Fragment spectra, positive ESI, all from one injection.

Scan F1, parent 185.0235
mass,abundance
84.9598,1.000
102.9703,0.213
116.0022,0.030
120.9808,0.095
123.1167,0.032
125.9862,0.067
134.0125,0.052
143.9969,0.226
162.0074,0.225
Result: Probably not a sample metabolite as such: calcium adduct ion, CaC5H9N2O3+. tR 617 s.

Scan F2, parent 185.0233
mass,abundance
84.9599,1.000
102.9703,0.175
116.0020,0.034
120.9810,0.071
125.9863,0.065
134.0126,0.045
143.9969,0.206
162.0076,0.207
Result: Probably not a sample metabolite as such: calcium adduct ion, CaC5H9N2O3+. tR 626 s.

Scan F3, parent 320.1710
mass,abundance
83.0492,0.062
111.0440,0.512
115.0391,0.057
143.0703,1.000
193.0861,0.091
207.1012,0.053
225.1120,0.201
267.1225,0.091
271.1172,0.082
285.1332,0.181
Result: Tentatively 6-O-(6-methoxy-6-oxohexanoyl) 1-O-methyl hexanedioate, COC(=O)CCCCC(=O)OC(=O)CCCCC(=O)OC (C14H22O7, [M+NH4]+). tR 620 s.
Structure candidates for C14H22O7 [M+NH4]+, most likely first: 6-O-(6-methoxy-6-oxohexanoyl) 1-O-methyl hexanedioate, COC(=O)CCCCC(=O)OC(=O)CCCCC(=O)OC, p=0.59; 7-(6-carboxyhexanoyloxy)-7-oxoheptanoic acid, O=C(O)CCCCCC(=O)OC(=O)CCCCCC(=O)O, p=0.04; none of these, p=0.37
Peaks: 285.1332 = C14H21O6+ loss of H2O + NH3; 271.1172 = C13H19O6+ loss of CH7NO; 267.1225 = C14H19O5+ loss of 2 H2O + NH3; 225.1120 = C12H17O4+ loss of C2H9NO3; 207.1012 = C12H15O3+; 193.0861 = C11H13O3+; 143.0703 = C7H11O3+; 115.0391 = C5H7O3+; 111.0440 = C6H7O2+; 83.0492 = C5H7O+

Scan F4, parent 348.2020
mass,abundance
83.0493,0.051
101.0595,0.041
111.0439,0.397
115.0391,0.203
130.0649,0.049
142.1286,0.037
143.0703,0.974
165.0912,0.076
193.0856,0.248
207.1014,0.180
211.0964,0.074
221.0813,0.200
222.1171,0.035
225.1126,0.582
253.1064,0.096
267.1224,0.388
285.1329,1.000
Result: C16H30NO7+; most likely C16H26O7 as [M+NH4]+. No structure assigned. A better scan would help confirm this. tR 621 s.
Peaks: 285.1329 = C14H21O6+ loss of C2H9NO; 267.1224 = C14H19O5+ loss of C2H11NO2; 253.1064 = C13H17O5+ loss of C3H13NO2; 165.0912 = C10H13O2+; 143.0703 = C7H11O3+; 115.0391 = C5H7O3+; 111.0439 = C6H7O2+; 101.0595 = C5H9O2+; 83.0493 = C5H7O+

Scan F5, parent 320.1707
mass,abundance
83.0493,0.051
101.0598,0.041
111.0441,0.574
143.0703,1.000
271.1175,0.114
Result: Tentatively 6-O-(6-methoxy-6-oxohexanoyl) 1-O-methyl hexanedioate, COC(=O)CCCCC(=O)OC(=O)CCCCC(=O)OC (C14H22O7, [M+NH4]+). tR 626 s.
Structure candidates for C14H22O7 [M+NH4]+, most likely first: 6-O-(6-methoxy-6-oxohexanoyl) 1-O-methyl hexanedioate, COC(=O)CCCCC(=O)OC(=O)CCCCC(=O)OC, p=0.62; 7-(6-carboxyhexanoyloxy)-7-oxoheptanoic acid, O=C(O)CCCCCC(=O)OC(=O)CCCCCC(=O)O, p=0.04; none of these, p=0.34
Peaks: 271.1175 = C13H19O6+ loss of CH7NO; 143.0703 = C7H11O3+; 111.0441 = C6H7O2+; 101.0598 = C5H9O2+; 83.0493 = C5H7O+

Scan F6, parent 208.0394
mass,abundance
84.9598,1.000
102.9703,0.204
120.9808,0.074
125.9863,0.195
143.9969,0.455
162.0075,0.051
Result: Probably not a sample metabolite as such: calcium adduct ion, CaC7H10N3O2+. tR 613 s.

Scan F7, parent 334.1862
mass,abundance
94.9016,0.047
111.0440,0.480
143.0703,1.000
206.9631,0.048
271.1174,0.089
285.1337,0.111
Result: C15H28NO7+; most likely C15H24O7 as [M+NH4]+. No structure assigned. tR 625 s.
Peaks: 285.1337 = C14H21O6+ loss of CH7NO; 271.1174 = C13H19O6+ loss of C2H9NO; 143.0703 = C7H11O3+; 111.0440 = C6H7O2+

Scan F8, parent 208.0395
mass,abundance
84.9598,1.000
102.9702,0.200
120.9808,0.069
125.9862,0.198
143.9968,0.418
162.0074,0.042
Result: Probably not a sample metabolite as such: calcium adduct ion, CaC7H10N3O2+. tR 618 s.

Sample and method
Species: Serratia plymuthica
Mass spectrometer: Q-Exactive
Preparation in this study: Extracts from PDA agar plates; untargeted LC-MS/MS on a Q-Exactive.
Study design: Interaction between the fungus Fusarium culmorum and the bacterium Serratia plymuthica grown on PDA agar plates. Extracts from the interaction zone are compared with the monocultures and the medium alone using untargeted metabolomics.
Medium: PDA agar
Treatment: monoculture
Data set: Fusarium - Serratia Interaction
